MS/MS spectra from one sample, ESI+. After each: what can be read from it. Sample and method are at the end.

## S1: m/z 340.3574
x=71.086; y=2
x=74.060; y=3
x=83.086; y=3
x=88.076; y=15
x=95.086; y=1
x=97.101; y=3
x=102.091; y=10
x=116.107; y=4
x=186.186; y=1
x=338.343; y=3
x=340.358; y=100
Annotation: [M+H]+ of C22H45NO; a weak lead is Docosanamide, CCCCCCCCCCCCCCCCCCCCCC(N)=O or something close to it. (p = 0.68). Retention time: 19.0 min.
Chance of each structure for C22H45NO [M+H]+: Docosanamide, CCCCCCCCCCCCCCCCCCCCCC(N)=O, p=68% | none of these, p=32%
Peak formulas, by exact mass: 71.086 = C5H11+ | 74.060 = C3H8NO+ | 83.086 = C6H11+ | 88.076 = C4H10NO+ | 95.086 = C7H11+ | 97.101 = C7H13+ | 102.091 = C5H12NO+ | 116.107 = C6H14NO+ | 340.358 = C22H46NO+ precursor

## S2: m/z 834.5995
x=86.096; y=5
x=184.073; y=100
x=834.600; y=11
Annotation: Lipid PC 40:6 (C48H84NO8P, [M+H]+); chains and positions are not fixed. (p = 0.95). Retention time: 18.6 min.
Peak formulas, by exact mass: 86.096 = C5H12N+ | 184.073 = C5H15NO4P+ | 834.600 = C48H85NO8P+ precursor

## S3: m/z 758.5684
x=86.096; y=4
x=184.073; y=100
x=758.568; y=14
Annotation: Likely the lipid PC 34:2 (C42H80NO8P, [M+H]+). A better scan would help confirm this. (p = 0.82). Retention time: 17.6 min.
Peak formulas, by exact mass: 184.073 = C5H15NO4P+ | 758.568 = C42H81NO8P+ precursor

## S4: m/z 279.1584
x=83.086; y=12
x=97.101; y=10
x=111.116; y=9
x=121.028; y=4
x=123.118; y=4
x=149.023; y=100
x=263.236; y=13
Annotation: [M+H]+ of C16H22O4; a weak lead is Dibutyl phthalate, CCCCOC(=O)c1ccccc1C(=O)OCCCC or something close to it. Class: Benzene and substituted derivatives. (p = 0.64). Retention time: 15.0 min.
Chance of each structure for C16H22O4 [M+H]+: Dibutyl phthalate, CCCCOC(=O)c1ccccc1C(=O)OCCCC, p=64% | Diisobutyl phthalate, CC(C)COC(=O)c1ccccc1C(=O)OCC(C)C, p=8% | none of these, p=28%
Peak formulas, by exact mass: 83.086 = C6H11+ | 97.101 = C7H13+ | 111.116 = C8H15+ | 149.023 = C8H5O3+

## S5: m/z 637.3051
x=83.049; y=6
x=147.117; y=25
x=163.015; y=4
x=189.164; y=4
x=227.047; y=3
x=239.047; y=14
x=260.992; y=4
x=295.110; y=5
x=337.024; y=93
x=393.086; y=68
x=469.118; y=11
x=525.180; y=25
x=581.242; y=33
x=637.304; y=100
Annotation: Tentatively CC(C)(C)c1ccc(OP2(=O)OCC3(CO2)COP(=O)(Oc2ccc(C(C)(C)C)cc2C(C)(C)C)OC3)c(C(C)(C)C)c1 (C33H50O8P2, [M+H]+). (p = 0.63). Retention time: 15.7 min.
Chance of each structure for C33H50O8P2 [M+H]+: CC(C)(C)c1ccc(OP2(=O)OCC3(CO2)COP(=O)(Oc2ccc(C(C)(C)C)cc2C(C)(C)C)OC3)c(C(C)(C)C)c1, p=63% | none of these, p=37%
Peak formulas, by exact mass: 83.049 = C5H7O+ | 147.117 = C11H15+ | 163.015 = C5H8O4P+ | 239.047 = C11H12O4P+ | 337.024 = C11H15O8P2+ | 393.086 = C15H23O8P2+ | 469.118 = C21H27O8P2+ | 525.180 = C25H35O8P2+ | 581.242 = C29H43O8P2+ loss of C4H8 | 637.304 = C33H51O8P2+ precursor

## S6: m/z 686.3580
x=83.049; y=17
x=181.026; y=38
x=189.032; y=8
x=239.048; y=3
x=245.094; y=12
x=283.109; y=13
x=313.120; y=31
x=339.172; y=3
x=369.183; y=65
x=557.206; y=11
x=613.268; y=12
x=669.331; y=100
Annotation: Likely formula C34H54O9P2 ([M+NH4]+, ion C34H58NO9P2+). (p = 0.78). Retention time: 15.5 min.
Peak formulas, by exact mass: 83.049 = C5H7O+ | 181.026 = C5H10O5P+ | 189.032 = C7H10O4P+ | 245.094 = C11H18O4P+ | 283.109 = C14H20O4P+ | 313.120 = C15H22O5P+ | 557.206 = C26H39O9P2+ | 613.268 = C30H47O9P2+ loss of C4H11N | 669.331 = C34H55O9P2+ loss of NH3

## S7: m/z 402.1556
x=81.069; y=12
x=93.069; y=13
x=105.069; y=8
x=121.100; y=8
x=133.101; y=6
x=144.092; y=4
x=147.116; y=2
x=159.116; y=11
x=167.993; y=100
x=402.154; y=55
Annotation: Low-mass fragments fit 159.116 C12H15+, 133.101 C10H13+, 105.069 C8H9+, 93.069 C7H9+, 81.069 C6H9+. Tentative formulas, best first: C21H24NO7+ (85% of fragment height). Retention time: 13.1 min.

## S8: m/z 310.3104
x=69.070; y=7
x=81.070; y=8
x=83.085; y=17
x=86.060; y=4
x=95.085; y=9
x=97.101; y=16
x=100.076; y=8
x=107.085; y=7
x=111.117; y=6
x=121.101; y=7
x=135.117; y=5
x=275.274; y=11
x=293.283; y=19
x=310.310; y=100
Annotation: Likely formula C20H39NO ([M+H]+, ion C20H40NO+). (p = 0.81). Retention time: 16.3 min.
Peak formulas, by exact mass: 69.070 = C5H9+ | 81.070 = C6H9+ | 83.085 = C6H11+ | 86.060 = C4H8NO+ | 95.085 = C7H11+ | 97.101 = C7H13+ | 100.076 = C5H10NO+ | 107.085 = C8H11+ | 111.117 = C8H15+ | 121.101 = C9H13+ | 135.117 = C10H15+ | 275.274 = C20H35+ loss of H2O + NH3 | 293.283 = C20H37O+ loss of NH3 | 310.310 = C20H40NO+ precursor

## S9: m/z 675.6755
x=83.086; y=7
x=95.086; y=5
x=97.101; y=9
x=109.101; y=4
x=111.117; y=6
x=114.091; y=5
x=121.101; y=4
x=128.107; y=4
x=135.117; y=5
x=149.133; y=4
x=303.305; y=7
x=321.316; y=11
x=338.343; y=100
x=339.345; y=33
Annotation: Ion formula C44H87N2O2+; adduct and structure open. Retention time: 17.7 min.

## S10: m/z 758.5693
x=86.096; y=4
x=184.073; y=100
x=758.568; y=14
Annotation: Lipid PC 34:2 (C42H80NO8P, [M+H]+); chains and positions are not fixed. A better scan would help confirm this. (p = 0.92). Retention time: 16.4 min.
Peak formulas, by exact mass: 184.073 = C5H15NO4P+ | 758.568 = C42H81NO8P+ precursor

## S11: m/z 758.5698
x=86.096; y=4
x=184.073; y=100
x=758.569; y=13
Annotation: Likely the lipid PC 34:2 (C42H80NO8P, [M+H]+). (p = 0.88). Retention time: 17.5 min.
Peak formulas, by exact mass: 86.096 = C5H12N+ | 184.073 = C5H15NO4P+ | 758.569 = C42H81NO8P+ precursor

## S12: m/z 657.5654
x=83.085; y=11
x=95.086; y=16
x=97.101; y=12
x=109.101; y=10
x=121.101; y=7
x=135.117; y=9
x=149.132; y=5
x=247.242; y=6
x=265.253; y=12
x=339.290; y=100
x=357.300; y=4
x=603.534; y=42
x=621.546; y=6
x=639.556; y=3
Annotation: Best ion formula, uncertain: C39H77O7+. Retention time: 18.9 min.
Peak formulas, by exact mass: 83.085 = C6H11+ | 95.086 = C7H11+ | 97.101 = C7H13+ | 109.101 = C8H13+ | 121.101 = C9H13+ | 135.117 = C10H15+ | 149.132 = C11H17+ | 247.242 = C18H31+ | 265.253 = C18H33O+ | 339.290 = C21H39O3+ | 603.534 = C39H71O4+ loss of 3 H2O | 621.546 = C39H73O5+ loss of 2 H2O

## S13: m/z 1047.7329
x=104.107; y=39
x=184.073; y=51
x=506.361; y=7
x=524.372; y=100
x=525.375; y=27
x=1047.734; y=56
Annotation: Ion formula C52H109N2O14P2+; adduct and structure open. Retention time: 13.0 min.

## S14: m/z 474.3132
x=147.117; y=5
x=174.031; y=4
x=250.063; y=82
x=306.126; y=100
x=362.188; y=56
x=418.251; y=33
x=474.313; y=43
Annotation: Best ion formula, uncertain: C28H45NO3P+. Class: Benzene and substituted derivatives. (p = 0.72). Retention time: 16.3 min.
Chance of each structure for C28H44NO3P [M+H]+: CC(C)(C)c1ccc(OP(N)(=O)Oc2ccc(C(C)(C)C)cc2C(C)(C)C)c(C(C)(C)C)c1 (in silico), p=18% | none of these, p=82%
Peak formulas, by exact mass: 147.117 = C11H15+ | 250.063 = C12H13NO3P+ | 306.126 = C16H21NO3P+ | 362.188 = C20H29NO3P+ | 418.251 = C24H37NO3P+ loss of C4H8 | 474.313 = C28H45NO3P+ precursor

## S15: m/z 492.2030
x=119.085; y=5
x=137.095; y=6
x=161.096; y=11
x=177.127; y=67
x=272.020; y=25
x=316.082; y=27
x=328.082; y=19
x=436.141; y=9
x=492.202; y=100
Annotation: Best ion formula, uncertain: C29H34NO2S2+. (p = 0.59). Retention time: 16.2 min.
Peak formulas, by exact mass: 119.085 = C9H11+ | 137.095 = C9H13O+ | 161.096 = C11H13O+ | 177.127 = C12H17O+ | 272.020 = C14H10NOS2+ | 316.082 = C17H18NOS2+ | 328.082 = C18H18NOS2+ | 436.141 = C25H26NO2S2+ loss of C4H8 | 492.202 = C29H34NO2S2+ precursor

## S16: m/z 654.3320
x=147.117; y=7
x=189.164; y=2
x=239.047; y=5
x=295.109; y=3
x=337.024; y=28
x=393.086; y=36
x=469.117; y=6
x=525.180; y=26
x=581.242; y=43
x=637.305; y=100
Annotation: Tentatively CC(C)(C)c1ccc(OP2(=O)OCC3(CO2)COP(=O)(Oc2ccc(C(C)(C)C)cc2C(C)(C)C)OC3)c(C(C)(C)C)c1 (C33H50O8P2, [M+NH4]+). (p = 0.66). Retention time: 15.7 min.
Chance of each structure for C33H50O8P2 [M+NH4]+: CC(C)(C)c1ccc(OP2(=O)OCC3(CO2)COP(=O)(Oc2ccc(C(C)(C)C)cc2C(C)(C)C)OC3)c(C(C)(C)C)c1, p=66% | none of these, p=34%
Peak formulas, by exact mass: 147.117 = C11H15+ | 239.047 = C11H12O4P+ | 337.024 = C11H15O8P2+ | 393.086 = C15H23O8P2+ | 469.117 = C21H27O8P2+ | 525.180 = C25H35O8P2+ | 581.242 = C29H43O8P2+ loss of C4H11N | 637.305 = C33H51O8P2+ loss of NH3

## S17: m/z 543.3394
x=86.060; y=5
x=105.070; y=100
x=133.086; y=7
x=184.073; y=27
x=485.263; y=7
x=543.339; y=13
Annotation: Low-mass fragments fit 133.086 C6H13O3+, 105.070 C8H9+, 86.060 C4H8NO+. Retention time: 12.3 min.

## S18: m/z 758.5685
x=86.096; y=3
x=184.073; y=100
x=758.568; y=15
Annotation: Lipid PC 34:2 (C42H80NO8P, [M+H]+); chains and positions are not fixed. A better scan would help confirm this. (p = 0.92). Retention time: 16.4 min.
Peak formulas, by exact mass: 184.073 = C5H15NO4P+ | 758.568 = C42H81NO8P+ precursor

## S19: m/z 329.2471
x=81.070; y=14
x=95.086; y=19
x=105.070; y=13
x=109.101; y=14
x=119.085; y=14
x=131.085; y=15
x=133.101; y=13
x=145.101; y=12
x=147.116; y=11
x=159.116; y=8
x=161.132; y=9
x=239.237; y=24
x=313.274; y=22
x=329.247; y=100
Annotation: Ion formula C22H33O2+; adduct and structure open. (p = 1.00). Retention time: 14.8 min.
Peak formulas, by exact mass: 81.070 = C6H9+ | 95.086 = C7H11+ | 105.070 = C8H9+ | 109.101 = C8H13+ | 119.085 = C9H11+ | 131.085 = C10H11+ | 133.101 = C10H13+ | 145.101 = C11H13+ | 147.116 = C11H15+ | 159.116 = C12H15+ | 161.132 = C12H17+ | 329.247 = C22H33O2+ precursor

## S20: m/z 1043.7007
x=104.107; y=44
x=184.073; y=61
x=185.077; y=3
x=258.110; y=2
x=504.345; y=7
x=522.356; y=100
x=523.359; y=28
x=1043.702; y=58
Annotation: Ion formula C52H105N2O14P2+; adduct and structure open. Retention time: 12.1 min.

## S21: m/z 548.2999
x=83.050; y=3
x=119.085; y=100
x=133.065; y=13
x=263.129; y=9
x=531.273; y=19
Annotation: Neutral losses: NH3 to 531.273. Tentative formulas, best first: C33H42NO6+ (100% of fragment height); C28H47NNaO6S+ (100% of fragment height). Under C33H42NO6+: assigned ions: 531.273 C33H39O6+, 263.129 C15H19O4+, 133.065 C9H9O+, 119.085 C9H11+. Retention time: 15.3 min.

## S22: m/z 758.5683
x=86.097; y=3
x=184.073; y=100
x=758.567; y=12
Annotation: Likely the lipid PC 34:2 (C42H80NO8P, [M+H]+). (p = 0.88). Retention time: 17.5 min.
Peak formulas, by exact mass: 184.073 = C5H15NO4P+ | 758.567 = C42H81NO8P+ precursor

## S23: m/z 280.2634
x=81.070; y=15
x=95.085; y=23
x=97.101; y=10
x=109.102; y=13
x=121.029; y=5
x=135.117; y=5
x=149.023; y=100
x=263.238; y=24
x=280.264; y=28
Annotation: Ion formula C18H34NO+; adduct and structure open. A better scan would help confirm this. Retention time: 13.7 min.

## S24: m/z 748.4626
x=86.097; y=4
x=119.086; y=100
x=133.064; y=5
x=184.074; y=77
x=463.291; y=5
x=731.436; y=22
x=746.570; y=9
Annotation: Neutral losses: NH3 to 731.436. Tentative formulas, best first: C41H66NO11+ (91% of fragment height). Under C41H66NO11+: assigned ions: 731.436 C41H63O11+, 463.291 C23H43O9+, 133.064 C9H9O+, 119.086 C9H11+. Retention time: 19.2 min.

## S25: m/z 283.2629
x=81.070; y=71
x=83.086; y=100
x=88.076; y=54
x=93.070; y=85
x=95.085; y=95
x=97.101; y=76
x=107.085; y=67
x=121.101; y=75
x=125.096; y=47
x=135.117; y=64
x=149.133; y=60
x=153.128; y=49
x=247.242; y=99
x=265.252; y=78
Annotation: Likely formula C18H34O2 ([M+H]+, ion C18H35O2+). (p = 0.82). Retention time: 16.1 min.
Peak formulas, by exact mass: 81.070 = C6H9+ | 83.086 = C6H11+ | 93.070 = C7H9+ | 95.085 = C7H11+ | 97.101 = C7H13+ | 107.085 = C8H11+ | 121.101 = C9H13+ | 125.096 = C8H13O+ | 135.117 = C10H15+ | 149.133 = C11H17+ | 153.128 = C10H17O+ | 247.242 = C18H31+ loss of 2 H2O | 265.252 = C18H33O+ loss of H2O

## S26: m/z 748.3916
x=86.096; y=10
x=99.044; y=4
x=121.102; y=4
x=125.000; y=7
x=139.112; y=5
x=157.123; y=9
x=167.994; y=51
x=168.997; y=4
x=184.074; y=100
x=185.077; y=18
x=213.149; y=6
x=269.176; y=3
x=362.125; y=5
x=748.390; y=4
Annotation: Low-mass fragments fit 157.123 C9H17O2+, 86.096 C5H12N+. Retention time: 17.6 min.

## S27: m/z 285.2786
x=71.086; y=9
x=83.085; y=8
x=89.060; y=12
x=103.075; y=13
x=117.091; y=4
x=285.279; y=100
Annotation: [M+H]+ of C18H36O2; a weak lead is stearic acid, CCCCCCCCCCCCCCCCCC(=O)O or something close to it. Class: Fatty Acyls. (p = 0.64). Retention time: 17.3 min.
Chance of each structure for C18H36O2 [M+H]+: stearic acid, CCCCCCCCCCCCCCCCCC(=O)O, p=34% | ethyl hexadecanoate, CCCCCCCCCCCCCCCC(=O)OCC, p=10% | none of these, p=56%
Peak formulas, by exact mass: 71.086 = C5H11+ | 83.085 = C6H11+ | 103.075 = C5H11O2+ | 117.091 = C6H13O2+ | 285.279 = C18H37O2+ precursor

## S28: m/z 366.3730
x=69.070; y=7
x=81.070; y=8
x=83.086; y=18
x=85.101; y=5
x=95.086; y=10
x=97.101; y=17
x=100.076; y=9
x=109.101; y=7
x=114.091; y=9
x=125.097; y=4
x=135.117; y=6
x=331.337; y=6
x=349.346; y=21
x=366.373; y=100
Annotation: Likely formula C24H47NO ([M+H]+, ion C24H48NO+). (p = 0.90). Retention time: 19.0 min.
Peak formulas, by exact mass: 69.070 = C5H9+ | 81.070 = C6H9+ | 83.086 = C6H11+ | 85.101 = C6H13+ | 95.086 = C7H11+ | 97.101 = C7H13+ | 100.076 = C5H10NO+ | 109.101 = C8H13+ | 114.091 = C6H12NO+ | 125.097 = C8H13O+ | 135.117 = C10H15+ | 331.337 = C24H43+ loss of H2O + NH3 | 349.346 = C24H45O+ loss of NH3 | 366.373 = C24H48NO+ precursor

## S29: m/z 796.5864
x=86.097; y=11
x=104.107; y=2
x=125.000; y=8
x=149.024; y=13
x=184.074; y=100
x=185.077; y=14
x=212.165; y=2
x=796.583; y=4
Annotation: Ion formula C45H83NO8P+; adduct and structure open. A better scan would help confirm this. Retention time: 18.2 min.

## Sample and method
Species: Mus musculus
Mass spectrometer: impact II
Preparation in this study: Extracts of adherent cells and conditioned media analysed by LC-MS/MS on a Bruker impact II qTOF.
Time: 3 h post exposure
Treatment: unexposed control
Strain: RAW264.7
Material: conditioned medium
Project: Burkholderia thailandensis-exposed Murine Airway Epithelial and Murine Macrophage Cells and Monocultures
